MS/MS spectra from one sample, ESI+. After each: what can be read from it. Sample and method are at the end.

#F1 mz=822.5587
mass=822.5593, height=100.00 "C46H81NO9P+ (precursor)" / mass=804.5569, height=61.33 "C46H79NO8P+ loss of H2O" / mass=184.0736, height=18.41 "C5H15NO4P+" / mass=787.5170, height=5.66 / mass=350.1713, height=2.23 /
mass=569.3403, height=1.91
Probably PC 38:6;O, C46H80NO9P, as [M+H]+. (p = 0.81). Elutes at 4.6 min.

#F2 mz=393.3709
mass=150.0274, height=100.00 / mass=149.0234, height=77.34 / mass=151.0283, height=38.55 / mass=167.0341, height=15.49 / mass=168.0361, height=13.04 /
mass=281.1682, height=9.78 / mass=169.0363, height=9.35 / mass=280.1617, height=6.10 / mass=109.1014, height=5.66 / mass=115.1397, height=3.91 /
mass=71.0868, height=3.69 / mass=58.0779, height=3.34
Ion formula probably C26H49O2+. This ion alone may not settle the call. Much of the strong signal is not assigned to this ion. Elutes at 4.7 min.

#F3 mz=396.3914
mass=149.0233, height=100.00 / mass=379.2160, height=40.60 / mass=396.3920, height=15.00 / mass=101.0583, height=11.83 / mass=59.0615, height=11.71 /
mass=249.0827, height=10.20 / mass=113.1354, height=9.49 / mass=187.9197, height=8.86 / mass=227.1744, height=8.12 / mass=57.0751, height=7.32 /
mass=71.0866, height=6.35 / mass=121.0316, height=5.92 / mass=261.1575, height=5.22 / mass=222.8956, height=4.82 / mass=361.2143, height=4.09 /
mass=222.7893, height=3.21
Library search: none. Formula: undetermined. Small ions: 71.0866 C5H11+, 59.0615 C2H7N2+. Elutes at 4.6 min.

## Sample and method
Sample origin: Homo sapiens
Clinical group: metabolic syndrome
Material: plasma
Time: visit 3
Dataset: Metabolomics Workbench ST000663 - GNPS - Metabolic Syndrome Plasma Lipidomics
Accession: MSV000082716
